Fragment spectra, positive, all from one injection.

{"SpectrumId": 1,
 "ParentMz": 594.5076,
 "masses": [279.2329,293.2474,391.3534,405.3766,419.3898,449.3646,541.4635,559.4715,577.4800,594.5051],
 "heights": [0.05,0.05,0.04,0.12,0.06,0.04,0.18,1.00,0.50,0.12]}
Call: Likely formula C36H64O5 ([M+NH4]+, ion C36H68NO5+). RT = 3.2 min.
Annotated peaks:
  m/z 594.5051 C36H68NO5+ (precursor)
  m/z 577.4800 C36H65O5+ (loss of NH3)
  m/z 559.4715 C36H63O4+ (loss of H2O + NH3)
  m/z 541.4635 C36H61O3+ (loss of 2 H2O + NH3)
  m/z 419.3898 C28H51O2+ (loss of C8H17NO3)
  m/z 293.2474 C19H33O2+
  m/z 279.2329 C18H31O2+

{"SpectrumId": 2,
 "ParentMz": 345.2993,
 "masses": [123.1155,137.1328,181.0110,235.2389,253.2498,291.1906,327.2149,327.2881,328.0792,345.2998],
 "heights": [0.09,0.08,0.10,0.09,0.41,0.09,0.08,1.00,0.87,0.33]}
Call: Likely formula C20H40O4 ([M+H]+, ion C20H41O4+). RT = 3.3 min

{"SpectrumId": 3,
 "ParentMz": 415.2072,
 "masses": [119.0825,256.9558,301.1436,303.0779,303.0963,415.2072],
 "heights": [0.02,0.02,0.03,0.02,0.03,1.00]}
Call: The ion is C22H32NaO6+. RT = 3.3 min

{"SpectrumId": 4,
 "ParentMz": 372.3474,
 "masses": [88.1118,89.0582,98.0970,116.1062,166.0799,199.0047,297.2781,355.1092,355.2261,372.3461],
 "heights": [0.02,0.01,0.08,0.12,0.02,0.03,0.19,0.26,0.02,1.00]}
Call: Likely formula C22H45NO3 ([M+H]+, ion C22H46NO3+). RT = 3.4 min.
Candidates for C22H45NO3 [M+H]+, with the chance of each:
  N,N-bis(2-hydroxypropyl)hexadecanamide, CCCCCCCCCCCCCCCC(=O)N(CC(C)O)CC(C)O: 14%
  other: 86%
Annotated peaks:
  m/z 372.3461 C22H46NO3+ (precursor)
  m/z 297.2781 C19H37O2+ (loss of C3H9NO)
  m/z 116.1062 C6H14NO+
  m/z 98.0970 C6H12N+
  m/z 88.1118 C5H14N+

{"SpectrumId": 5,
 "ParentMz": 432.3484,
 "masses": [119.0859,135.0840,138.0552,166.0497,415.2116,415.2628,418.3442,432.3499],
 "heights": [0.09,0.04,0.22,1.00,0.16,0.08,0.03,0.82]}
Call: Ion formula probably C27H46NO3+. RT = 3.4 min.
Annotated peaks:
  m/z 432.3499 C27H46NO3+ (precursor)
  m/z 166.0497 C8H8NO3+
  m/z 138.0552 C7H8NO2+
  m/z 119.0859 C9H11+

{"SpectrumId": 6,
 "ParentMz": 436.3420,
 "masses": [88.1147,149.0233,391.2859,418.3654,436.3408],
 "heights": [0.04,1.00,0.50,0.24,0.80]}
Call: Ion formula probably C26H46NO4+. RT = 3.4 min.
Annotated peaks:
  m/z 436.3408 C26H46NO4+ (precursor)
  m/z 391.2859 C24H39O4+ (loss of C2H7N)
  m/z 149.0233 C8H5O3+

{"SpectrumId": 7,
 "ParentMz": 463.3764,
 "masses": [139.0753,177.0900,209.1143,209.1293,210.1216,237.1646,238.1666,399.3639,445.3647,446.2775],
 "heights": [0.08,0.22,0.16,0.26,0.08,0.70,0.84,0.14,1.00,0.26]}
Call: Ion formula probably C29H51O4+. A better scan would help confirm this. RT = 3.4 min

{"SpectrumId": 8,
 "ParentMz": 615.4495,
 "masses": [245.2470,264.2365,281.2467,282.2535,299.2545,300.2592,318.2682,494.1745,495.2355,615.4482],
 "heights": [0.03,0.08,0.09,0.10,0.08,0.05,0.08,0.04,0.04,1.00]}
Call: Formula: undetermined. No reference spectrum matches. RT = 3.5 min

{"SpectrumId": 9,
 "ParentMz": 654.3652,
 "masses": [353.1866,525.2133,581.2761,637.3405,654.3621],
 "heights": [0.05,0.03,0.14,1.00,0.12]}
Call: Neutral losses: NH3 to 637.3405. Formula candidates: C34H56NO9S+ (score 0.42, explains 100%). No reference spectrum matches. RT = 3.5 min

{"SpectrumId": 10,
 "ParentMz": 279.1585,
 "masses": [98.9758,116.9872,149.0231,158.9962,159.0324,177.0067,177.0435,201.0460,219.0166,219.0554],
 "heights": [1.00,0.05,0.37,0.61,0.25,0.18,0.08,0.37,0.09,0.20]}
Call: Reads as calcium adduct ion (CaC10H27N2O4+). RT = 3.5 min

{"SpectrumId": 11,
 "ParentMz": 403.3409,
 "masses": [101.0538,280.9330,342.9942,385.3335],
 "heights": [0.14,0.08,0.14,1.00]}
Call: Likely formula C23H46O5 ([M+H]+, ion C23H47O5+). A better scan would help confirm this. RT = 3.5 min.
Candidates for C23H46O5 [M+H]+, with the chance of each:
  [3-hydroxy-2,2-bis(hydroxymethyl)propyl] octadecanoate, CCCCCCCCCCCCCCCCCC(=O)OCC(CO)(CO)CO: 18%
  CC(CCC(C(=O)OCC(CO)(CO)CO)C(C)CC(C)(C)C)CC(C)(C)C: 5%
  other: 77%
Annotated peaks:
  m/z 385.3335 C23H45O4+ (loss of H2O)

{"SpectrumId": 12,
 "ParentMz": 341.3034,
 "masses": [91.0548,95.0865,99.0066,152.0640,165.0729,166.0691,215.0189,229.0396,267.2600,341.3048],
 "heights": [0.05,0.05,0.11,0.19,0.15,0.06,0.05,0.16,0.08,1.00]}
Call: Ion formula probably C21H41O3+. RT = 3.6 min

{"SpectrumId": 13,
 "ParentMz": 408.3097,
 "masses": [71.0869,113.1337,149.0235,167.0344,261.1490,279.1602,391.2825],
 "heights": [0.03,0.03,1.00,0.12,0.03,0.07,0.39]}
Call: Likely formula C24H38O4 ([M+NH4]+, ion C24H42NO4+). Likely class: Benzene and substituted derivatives. RT = 3.6 min.
Candidates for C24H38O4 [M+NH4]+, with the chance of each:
  Bis(2-ethylhexyl) terephthalate, CCCCC(CC)COC(=O)c1ccc(C(=O)OCC(CC)CCCC)cc1: 30%
  bis(2-ethylhexyl) benzene-1,3-dicarboxylate, CCCCC(CC)COC(=O)c1cccc(C(=O)OCC(CC)CCCC)c1: 9%
  dioctyl benzene-1,4-dicarboxylate, CCCCCCCCOC(=O)c1ccc(C(=O)OCCCCCCCC)cc1: 6%
  bis(6-methylheptyl) benzene-1,3-dicarboxylate, CC(C)CCCCCOC(=O)c1cccc(C(=O)OCCCCCC(C)C)c1: 4%
  dioctyl benzene-1,3-dicarboxylate, CCCCCCCCOC(=O)c1cccc(C(=O)OCCCCCCCC)c1: 4%
  other: 47%
Annotated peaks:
  m/z 391.2825 C24H39O4+ (loss of NH3)
  m/z 279.1602 C16H23O4+ (loss of C8H19N)
  m/z 167.0344 C8H7O4+
  m/z 149.0235 C8H5O3+

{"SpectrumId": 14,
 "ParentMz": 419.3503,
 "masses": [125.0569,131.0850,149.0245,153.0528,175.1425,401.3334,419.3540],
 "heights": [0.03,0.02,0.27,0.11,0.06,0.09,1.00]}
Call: Ion formula probably C27H47O3+. A better scan would help confirm this. RT = 3.6 min

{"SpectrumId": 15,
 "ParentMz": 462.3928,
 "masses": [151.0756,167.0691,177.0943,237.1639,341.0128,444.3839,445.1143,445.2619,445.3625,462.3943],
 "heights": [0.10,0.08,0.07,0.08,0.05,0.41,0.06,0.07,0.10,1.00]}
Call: Ion formula probably C29H52NO3+. RT = 3.6 min.
Annotated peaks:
  m/z 462.3943 C29H52NO3+ (precursor)
  m/z 444.3839 C29H50NO2+ (loss of H2O)
  m/z 237.1639 C18H21+
  m/z 151.0756 C9H11O2+

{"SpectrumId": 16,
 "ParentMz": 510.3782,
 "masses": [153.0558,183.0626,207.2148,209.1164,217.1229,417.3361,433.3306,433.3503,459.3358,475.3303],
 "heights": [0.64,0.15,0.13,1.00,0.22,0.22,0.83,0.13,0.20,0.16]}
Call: Ion formula probably C29H52NO6+. Another ion of the same compound would help confirm this. RT = 3.6 min.
Annotated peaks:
  m/z 459.3358 C28H45NO4+•
  m/z 433.3503 C24H49O6+ (loss of C5H3N)
  m/z 433.3306 C27H45O4+ (loss of C2H7NO2)
  m/z 417.3361 C27H45O3+ (loss of C2H7NO3)
  m/z 217.1229 C14H17O2+
  m/z 209.1164 C12H17O3+
  m/z 153.0558 C8H9O3+

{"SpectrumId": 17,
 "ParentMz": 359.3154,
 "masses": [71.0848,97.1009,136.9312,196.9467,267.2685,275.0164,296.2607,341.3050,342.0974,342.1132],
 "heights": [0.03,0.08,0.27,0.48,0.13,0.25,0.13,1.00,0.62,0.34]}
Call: Ion formula probably C21H43O4+. RT = 3.6 min

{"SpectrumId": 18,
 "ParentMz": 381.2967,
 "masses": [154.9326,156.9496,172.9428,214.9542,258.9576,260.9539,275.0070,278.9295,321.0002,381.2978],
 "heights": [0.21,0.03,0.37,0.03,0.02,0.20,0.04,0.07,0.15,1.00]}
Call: The ion is C21H42NaO4+. Another ion of the same compound would help confirm this. RT = 3.6 min

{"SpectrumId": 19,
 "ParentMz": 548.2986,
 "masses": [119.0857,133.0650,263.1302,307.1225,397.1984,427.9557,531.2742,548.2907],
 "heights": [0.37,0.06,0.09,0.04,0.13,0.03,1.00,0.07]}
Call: Likely formula C33H38O6 ([M+NH4]+, ion C33H42NO6+). RT = 3.6 min.
Annotated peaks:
  m/z 531.2742 C33H39O6+ (loss of NH3)
  m/z 133.0650 C9H9O+
  m/z 119.0857 C9H11+

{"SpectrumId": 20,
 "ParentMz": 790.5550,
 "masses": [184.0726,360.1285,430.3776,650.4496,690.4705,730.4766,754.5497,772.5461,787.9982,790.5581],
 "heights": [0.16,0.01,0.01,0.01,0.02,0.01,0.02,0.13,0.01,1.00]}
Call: Ion formula probably C42H81NO10P+. RT = 3.6 min.
Annotated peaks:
  m/z 790.5581 C42H81NO10P+ (precursor)
  m/z 772.5461 C42H79NO9P+ (loss of H2O)
  m/z 690.4705 C36H69NO9P+ (loss of C6H12O)
  m/z 184.0726 C5H15NO4P+

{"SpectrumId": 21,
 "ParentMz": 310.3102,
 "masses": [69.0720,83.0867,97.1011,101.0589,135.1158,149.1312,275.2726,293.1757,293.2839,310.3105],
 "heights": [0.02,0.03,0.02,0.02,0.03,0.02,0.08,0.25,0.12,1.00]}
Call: Ion formula probably C20H40NO+. A better scan would help confirm this. RT = 3.7 min

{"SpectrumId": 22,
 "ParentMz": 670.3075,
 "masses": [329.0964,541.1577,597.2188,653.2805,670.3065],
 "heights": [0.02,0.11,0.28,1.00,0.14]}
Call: Formula candidates: C36H45N3NaO8+ (score 0.10, explains 100%). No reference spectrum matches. RT = 3.7 min

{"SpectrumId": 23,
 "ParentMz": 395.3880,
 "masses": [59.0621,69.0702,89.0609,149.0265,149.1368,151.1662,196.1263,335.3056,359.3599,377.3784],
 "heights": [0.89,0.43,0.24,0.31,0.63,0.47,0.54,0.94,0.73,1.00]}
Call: Ion formula probably C26H51O2+. A better scan would help confirm this. RT = 3.7 min

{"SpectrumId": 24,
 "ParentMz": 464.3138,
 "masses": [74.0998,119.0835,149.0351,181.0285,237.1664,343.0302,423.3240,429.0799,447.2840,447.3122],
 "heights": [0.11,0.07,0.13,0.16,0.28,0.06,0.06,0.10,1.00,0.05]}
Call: Formula candidates: C25H42N3O5+ (score 0.15, explains 51%). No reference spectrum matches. RT = 3.8 min

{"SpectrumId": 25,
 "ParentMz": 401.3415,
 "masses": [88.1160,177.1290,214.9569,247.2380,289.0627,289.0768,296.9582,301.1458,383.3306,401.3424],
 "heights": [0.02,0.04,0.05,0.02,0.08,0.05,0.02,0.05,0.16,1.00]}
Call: Likely formula C27H44O2 ([M+H]+, ion C27H45O2+). RT = 3.8 min

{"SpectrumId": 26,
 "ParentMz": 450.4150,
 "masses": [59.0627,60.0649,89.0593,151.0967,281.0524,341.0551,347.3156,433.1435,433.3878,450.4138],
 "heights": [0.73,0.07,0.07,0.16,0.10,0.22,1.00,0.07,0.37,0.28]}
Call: Ion formula probably C25H56NO5+. RT = 3.8 min.
Annotated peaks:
  m/z 450.4138 C25H56NO5+ (precursor)
  m/z 433.3878 C25H53O5+ (loss of NH3)
  m/z 347.3156 C20H43O4+ (loss of C5H13NO)
  m/z 151.0967 C6H15O4+

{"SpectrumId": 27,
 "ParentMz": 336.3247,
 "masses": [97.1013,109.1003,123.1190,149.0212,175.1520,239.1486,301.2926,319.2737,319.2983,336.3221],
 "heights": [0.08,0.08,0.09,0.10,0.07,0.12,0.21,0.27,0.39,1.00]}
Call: Neutral losses: NH3 to 319.2983. Low-mass fragments fit 97.1013 C7H13+. Formula: undetermined. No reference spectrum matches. RT = 3.9 min

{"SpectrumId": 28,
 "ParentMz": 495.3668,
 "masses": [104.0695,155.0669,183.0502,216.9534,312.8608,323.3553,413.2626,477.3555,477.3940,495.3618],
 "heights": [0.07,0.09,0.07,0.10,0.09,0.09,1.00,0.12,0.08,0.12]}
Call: The ion is C29H51O6+. Another ion of the same compound would help confirm this. RT = 3.9 min

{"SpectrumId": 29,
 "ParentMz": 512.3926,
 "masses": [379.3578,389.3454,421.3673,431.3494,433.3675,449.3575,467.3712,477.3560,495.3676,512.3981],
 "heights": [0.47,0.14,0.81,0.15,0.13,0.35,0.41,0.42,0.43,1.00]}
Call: Likely formula C29H50O6 ([M+NH4]+, ion C29H54NO6+). RT = 3.9 min.
Annotated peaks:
  m/z 512.3981 C29H54NO6+ (precursor)
  m/z 495.3676 C29H51O6+ (loss of NH3)
  m/z 477.3560 C29H49O5+ (loss of H2O + NH3)
  m/z 467.3712 C28H51O5+ (loss of CH3NO)
  m/z 433.3675 C28H49O3+ (loss of CH5NO3)
  m/z 421.3673 C27H49O3+ (loss of C2H5NO3)
  m/z 379.3578 C25H47O2+ (loss of C4H7NO4)

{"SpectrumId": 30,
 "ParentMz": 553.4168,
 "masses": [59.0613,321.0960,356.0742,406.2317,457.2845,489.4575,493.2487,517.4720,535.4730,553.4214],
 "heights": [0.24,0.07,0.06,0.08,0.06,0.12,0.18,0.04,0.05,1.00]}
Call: Ion formula probably C31H57N2O6+. Another ion of the same compound would help confirm this. RT = 3.9 min

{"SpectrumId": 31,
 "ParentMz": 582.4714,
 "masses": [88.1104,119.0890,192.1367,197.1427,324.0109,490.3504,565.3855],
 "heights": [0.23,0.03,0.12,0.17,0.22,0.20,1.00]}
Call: Ion formula probably C34H64NO6+. A better scan would help confirm this. RT = 3.9 min

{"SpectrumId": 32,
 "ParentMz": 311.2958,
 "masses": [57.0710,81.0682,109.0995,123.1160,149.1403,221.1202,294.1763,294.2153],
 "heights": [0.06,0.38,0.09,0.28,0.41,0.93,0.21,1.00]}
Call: Low-mass fragments fit 57.0710 C4H9+. Formula: undetermined. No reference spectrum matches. RT = 4.0 min

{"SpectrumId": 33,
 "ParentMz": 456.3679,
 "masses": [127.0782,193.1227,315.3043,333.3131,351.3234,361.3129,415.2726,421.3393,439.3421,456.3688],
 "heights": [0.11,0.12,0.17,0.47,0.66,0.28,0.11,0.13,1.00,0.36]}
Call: Ion formula probably C26H50NO5+. A better scan would help confirm this. RT = 4.0 min

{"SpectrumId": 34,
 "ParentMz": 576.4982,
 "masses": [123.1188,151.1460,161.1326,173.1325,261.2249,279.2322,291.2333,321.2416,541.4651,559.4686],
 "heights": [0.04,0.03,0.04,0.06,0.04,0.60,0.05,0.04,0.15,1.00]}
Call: Likely formula C36H62O4 ([M+NH4]+, ion C36H66NO4+). RT = 4.0 min

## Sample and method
Sample origin: Homo sapiens
Study design: Plasma lipidomics of patients with metabolic syndrome across several clinic visits, compared with control subjects. Pooled plasma, experiment pools and lipid standards serve as quality controls.
Run details: clinical group: metabolic syndrome; material: plasma; time: visit 1
Study: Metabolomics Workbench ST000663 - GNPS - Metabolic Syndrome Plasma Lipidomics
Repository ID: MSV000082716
